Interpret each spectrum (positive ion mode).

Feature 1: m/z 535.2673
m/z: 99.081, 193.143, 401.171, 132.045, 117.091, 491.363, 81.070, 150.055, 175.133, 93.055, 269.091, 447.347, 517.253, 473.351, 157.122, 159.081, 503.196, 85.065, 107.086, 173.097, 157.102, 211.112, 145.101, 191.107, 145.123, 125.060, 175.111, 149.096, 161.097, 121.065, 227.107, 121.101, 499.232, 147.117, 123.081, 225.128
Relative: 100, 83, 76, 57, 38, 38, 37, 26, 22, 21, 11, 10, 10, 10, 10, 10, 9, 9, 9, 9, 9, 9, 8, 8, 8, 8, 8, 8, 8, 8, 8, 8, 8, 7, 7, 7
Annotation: By mass alone: 149.096 C10H13O+, 147.117 C11H15+, 145.123 C8H17O2+, 123.081 C8H11O+, 121.101 C9H13+, 121.065 C8H9O+, 107.086 C8H11+, 99.081 C6H11O+, 93.055 C3H9O3+, 85.065 C5H9O+, 81.070 C6H9+. Formula: undetermined. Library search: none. tR 442 s.

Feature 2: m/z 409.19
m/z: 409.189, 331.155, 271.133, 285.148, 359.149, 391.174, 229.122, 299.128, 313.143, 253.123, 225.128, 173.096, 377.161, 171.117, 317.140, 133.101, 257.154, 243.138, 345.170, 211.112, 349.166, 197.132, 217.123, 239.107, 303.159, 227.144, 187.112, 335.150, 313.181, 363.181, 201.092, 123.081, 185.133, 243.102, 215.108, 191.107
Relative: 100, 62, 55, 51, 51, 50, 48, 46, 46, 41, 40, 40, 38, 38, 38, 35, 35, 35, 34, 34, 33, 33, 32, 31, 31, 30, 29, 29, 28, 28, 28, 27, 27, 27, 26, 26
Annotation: Likely calcium adduct ion: CaC17H36NO5Cl+. tR 450 s.

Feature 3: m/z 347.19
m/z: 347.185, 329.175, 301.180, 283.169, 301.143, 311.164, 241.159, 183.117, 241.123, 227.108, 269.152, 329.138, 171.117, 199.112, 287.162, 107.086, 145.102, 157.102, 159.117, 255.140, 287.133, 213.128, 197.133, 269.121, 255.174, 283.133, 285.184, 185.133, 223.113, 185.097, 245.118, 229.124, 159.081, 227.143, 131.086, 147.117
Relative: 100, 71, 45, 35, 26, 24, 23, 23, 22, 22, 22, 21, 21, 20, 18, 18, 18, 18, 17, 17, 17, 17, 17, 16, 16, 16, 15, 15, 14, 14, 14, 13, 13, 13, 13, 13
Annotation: By mass alone: 171.117 C13H15+, 159.117 C12H15+, 147.117 C11H15+, 131.086 C10H11+, 107.086 C8H11+. Formula: undetermined. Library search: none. tR 447 s.

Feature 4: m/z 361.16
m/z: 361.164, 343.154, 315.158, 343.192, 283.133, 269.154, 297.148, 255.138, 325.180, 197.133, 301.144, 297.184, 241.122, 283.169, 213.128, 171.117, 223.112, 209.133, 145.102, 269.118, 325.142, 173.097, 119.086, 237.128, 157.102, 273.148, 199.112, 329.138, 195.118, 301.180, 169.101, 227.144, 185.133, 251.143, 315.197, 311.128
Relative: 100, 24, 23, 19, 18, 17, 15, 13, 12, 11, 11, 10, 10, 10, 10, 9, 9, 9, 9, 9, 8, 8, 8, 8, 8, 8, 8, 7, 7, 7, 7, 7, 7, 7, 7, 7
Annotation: Likely calcium adduct ion: CaC15H31NO4S+. tR 452 s.

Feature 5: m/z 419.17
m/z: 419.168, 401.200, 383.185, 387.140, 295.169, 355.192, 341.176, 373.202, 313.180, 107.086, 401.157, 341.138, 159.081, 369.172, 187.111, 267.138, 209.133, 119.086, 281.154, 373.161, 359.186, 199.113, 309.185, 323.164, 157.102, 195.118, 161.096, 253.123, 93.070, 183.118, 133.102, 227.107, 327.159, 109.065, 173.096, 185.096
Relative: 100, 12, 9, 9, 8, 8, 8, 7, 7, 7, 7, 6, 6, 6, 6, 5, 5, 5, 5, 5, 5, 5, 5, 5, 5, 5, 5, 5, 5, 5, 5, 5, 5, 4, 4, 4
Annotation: Reads as metal adduct ion. tR 456 s.

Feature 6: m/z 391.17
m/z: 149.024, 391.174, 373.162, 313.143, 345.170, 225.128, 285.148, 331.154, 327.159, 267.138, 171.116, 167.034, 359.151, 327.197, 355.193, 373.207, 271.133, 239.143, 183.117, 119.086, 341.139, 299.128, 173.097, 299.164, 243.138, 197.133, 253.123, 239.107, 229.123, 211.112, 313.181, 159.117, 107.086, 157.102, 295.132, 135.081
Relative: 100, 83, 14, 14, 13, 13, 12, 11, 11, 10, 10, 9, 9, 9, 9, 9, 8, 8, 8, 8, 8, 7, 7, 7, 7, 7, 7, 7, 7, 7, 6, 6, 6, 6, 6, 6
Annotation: By mass alone: 171.116 C13H15+, 159.117 C12H15+, 119.086 C9H11+, 107.086 C8H11+. Formula: undetermined. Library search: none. tR 445 s.

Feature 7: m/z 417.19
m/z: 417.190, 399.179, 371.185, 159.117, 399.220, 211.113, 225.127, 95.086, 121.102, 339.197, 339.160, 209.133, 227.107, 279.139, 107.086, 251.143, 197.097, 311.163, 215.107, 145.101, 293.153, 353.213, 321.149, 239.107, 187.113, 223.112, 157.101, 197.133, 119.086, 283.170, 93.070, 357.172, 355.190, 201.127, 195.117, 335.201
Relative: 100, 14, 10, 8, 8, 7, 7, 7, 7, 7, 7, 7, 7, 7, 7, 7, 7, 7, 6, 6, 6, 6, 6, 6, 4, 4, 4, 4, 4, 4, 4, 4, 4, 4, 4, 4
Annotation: By mass alone: 159.117 C12H15+, 121.102 C9H13+, 119.086 C9H11+, 107.086 C8H11+, 95.086 C7H11+, 93.070 C7H9+. Formula: undetermined. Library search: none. tR 450 s.

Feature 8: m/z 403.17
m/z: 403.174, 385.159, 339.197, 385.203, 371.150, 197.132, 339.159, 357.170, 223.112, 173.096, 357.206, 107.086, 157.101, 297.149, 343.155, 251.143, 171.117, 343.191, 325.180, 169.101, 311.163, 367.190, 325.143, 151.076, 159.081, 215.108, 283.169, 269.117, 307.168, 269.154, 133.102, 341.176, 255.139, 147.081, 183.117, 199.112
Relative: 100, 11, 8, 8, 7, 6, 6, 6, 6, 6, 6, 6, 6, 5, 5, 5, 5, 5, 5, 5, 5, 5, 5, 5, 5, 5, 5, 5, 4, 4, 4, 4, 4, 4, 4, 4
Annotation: By mass alone: 171.117 C13H15+, 169.101 C13H13+, 133.102 C10H13+, 107.086 C8H11+. Formula: undetermined. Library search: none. tR 448 s.

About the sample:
Source given for the study: environmental samples
MS platform: Q Exactive
Material: seawater dissolved organic matter
Method: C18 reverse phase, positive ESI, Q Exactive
Latitude and longitude as deposited: 34.85 N, 121.47 W
Extract: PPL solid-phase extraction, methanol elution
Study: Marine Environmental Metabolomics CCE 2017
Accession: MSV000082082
